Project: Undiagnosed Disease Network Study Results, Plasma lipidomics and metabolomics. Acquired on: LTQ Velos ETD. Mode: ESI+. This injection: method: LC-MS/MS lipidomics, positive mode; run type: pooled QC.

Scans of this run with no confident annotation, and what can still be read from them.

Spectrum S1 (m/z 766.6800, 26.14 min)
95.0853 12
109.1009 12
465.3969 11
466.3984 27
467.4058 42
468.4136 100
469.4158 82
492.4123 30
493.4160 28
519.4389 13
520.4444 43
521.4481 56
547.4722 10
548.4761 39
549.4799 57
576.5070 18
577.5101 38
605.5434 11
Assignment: Tentative composition C47H90NO6+. The selected precursor is its M+2 isotope peak.

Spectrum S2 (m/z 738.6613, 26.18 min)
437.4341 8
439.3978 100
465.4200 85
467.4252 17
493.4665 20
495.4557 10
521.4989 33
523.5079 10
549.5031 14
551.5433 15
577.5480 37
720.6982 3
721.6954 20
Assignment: Composition C45H88NO6+; not identified further. This scan alone may not settle the call.

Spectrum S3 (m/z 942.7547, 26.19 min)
267.1736 3
269.2213 4
285.2134 3
287.1956 3
335.2553 4
337.2790 19
595.5491 4
597.5043 69 C43H65O+
599.5435 6
621.5244 95 C42H69O3+
623.5280 81 C41H69NO3+•
625.6517 5 C41H85O3+
645.5168 20
647.5476 20 C40H73NO5+•
907.7880 7
925.7722 100
Assignment: Tentative composition C61H100NO6+.

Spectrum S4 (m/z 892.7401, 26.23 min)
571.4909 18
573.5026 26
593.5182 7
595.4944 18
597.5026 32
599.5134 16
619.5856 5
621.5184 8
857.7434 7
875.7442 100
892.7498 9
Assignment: Tentative composition C57H98NO6+.

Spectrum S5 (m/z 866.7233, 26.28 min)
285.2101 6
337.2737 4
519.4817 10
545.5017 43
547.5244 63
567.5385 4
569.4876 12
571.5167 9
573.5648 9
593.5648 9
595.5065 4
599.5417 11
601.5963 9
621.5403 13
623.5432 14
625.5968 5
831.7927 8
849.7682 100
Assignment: Tentative composition C55H96NO6+.

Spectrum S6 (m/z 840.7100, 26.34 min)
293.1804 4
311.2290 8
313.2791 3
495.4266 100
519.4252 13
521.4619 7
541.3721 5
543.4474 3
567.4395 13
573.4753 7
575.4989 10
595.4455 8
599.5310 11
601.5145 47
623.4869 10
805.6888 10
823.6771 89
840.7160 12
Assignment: Composition C53H94NO6+; not identified further. This scan alone may not settle the call.

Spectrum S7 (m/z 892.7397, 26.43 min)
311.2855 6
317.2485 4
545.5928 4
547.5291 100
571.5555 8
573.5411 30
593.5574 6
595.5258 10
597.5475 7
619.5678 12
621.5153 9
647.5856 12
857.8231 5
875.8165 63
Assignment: Tentative composition C57H98NO6+. This scan alone may not settle the call.

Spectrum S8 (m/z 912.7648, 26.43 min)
95.0854 8 C7H11+
109.1012 6 C8H13+
121.1010 4 C9H13+
123.1171 4 C9H15+
135.1170 6 C10H15+
149.1329 4
184.0736 4
263.2370 5 C18H31O+
265.2530 7 C18H33O+
339.2890 4
601.5195 100 C39H69O4+
603.5330 3
Assignment: Tentative composition C57H102NO7+.

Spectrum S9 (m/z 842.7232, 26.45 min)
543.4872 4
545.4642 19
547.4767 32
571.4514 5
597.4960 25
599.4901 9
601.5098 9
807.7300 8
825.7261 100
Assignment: Composition C53H96NO6+; not identified further. This scan alone may not settle the call.

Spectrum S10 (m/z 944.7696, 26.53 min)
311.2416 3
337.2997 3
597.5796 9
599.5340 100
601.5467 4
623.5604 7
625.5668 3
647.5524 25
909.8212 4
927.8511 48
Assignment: Composition C61H102NO6+; not identified further.

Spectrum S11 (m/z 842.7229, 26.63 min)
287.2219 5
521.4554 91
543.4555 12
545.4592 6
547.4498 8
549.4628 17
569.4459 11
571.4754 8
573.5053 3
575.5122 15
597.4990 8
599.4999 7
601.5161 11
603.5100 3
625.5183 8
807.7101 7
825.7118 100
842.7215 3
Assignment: Tentative composition C53H96NO6+. Much of the strong signal is not assigned to this ion.

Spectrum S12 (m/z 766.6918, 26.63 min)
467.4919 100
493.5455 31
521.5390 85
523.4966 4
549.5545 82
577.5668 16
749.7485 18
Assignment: Tentative composition C47H92NO6+. This scan alone may not settle the call.

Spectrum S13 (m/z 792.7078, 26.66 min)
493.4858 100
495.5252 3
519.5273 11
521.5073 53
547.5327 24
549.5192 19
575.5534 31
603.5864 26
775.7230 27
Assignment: Tentative composition C49H94NO6+. This scan alone may not settle the call.

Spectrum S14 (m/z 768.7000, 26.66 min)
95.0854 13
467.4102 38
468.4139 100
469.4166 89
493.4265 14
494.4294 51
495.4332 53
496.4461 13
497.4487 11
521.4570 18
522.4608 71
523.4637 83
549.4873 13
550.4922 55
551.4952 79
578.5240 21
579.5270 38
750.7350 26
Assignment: Tentative composition C47H92NO6+. The selected precursor is its M+2 isotope peak.

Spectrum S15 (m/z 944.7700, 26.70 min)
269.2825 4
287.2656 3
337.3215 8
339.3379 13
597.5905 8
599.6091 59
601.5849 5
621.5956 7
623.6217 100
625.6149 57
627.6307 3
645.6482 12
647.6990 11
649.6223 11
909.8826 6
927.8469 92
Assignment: Composition C61H102NO6+; not identified further. This scan alone may not settle the call.

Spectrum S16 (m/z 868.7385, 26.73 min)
285.2002 4
547.4743 53 C35H63O4+
549.4856 56
569.4157 8
571.4448 10
573.4916 10
575.5149 17
595.4668 16
597.4791 7
599.5262 4
601.5251 12
623.5023 12 C41H67O4+
625.5614 4
833.7262 7
851.7374 100 C55H97NO5+•
Assignment: Composition C55H98NO6+; not identified further. This scan alone may not settle the call.

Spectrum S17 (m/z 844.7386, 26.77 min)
545.5181 25 C36H67NO2+•
547.4816 71
549.4854 3
573.5331 68
575.6041 3
599.5463 23
601.5463 22
809.7622 11
827.1629 4
827.7883 100
Assignment: Composition C53H98NO6+; not identified further.

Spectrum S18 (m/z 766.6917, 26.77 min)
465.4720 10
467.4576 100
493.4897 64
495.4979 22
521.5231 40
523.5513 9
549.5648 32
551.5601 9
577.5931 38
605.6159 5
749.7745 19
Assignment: Composition C47H92NO6+; not identified further. This scan alone may not settle the call.

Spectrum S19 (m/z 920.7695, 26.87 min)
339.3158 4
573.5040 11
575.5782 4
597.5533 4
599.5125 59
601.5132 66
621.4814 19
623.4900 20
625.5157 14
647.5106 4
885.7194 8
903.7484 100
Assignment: Composition C59H102NO6+; not identified further.

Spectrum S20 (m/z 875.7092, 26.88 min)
573.5588 5
593.5342 14
595.5294 100
596.5504 9
597.5626 12 C41H73O2+
621.5672 74
622.5492 6
623.5731 6
857.8963 8
Assignment: Tentative composition C55H96NaO6+.

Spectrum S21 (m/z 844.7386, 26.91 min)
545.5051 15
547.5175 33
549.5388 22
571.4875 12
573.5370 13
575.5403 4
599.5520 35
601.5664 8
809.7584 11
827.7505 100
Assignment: Tentative composition C53H98NO6+. Much of the strong signal is not assigned to this ion.

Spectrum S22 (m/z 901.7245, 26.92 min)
95.0854 2 C7H11+
109.1012 2
123.1170 1
263.2373 3 C18H31O+
303.2301 2 C18H32NaO2+
597.4893 1
599.5043 27 C39H67O4+
600.5082 9
601.5186 1
619.4713 2
621.4861 39
622.4897 12
623.5016 2
901.7266 100 C57H98NaO6+ (precursor)
Assignment: Tentative composition C57H98NaO6+.

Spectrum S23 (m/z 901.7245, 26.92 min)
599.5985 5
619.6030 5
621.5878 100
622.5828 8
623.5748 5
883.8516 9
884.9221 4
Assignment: Composition C57H98NaO6+; not identified further. This ion alone may not settle the call.

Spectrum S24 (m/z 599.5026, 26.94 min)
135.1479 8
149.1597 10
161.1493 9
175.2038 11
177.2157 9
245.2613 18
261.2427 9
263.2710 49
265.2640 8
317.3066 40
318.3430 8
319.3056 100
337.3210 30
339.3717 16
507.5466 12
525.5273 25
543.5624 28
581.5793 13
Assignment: Tentative composition C39H67O4+. This scan alone may not settle the call.

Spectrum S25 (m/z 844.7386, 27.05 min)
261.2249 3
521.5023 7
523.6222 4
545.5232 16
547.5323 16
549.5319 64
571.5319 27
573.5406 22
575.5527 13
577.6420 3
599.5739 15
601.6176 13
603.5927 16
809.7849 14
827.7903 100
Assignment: Tentative composition C53H98NO6+. This scan alone may not settle the call.
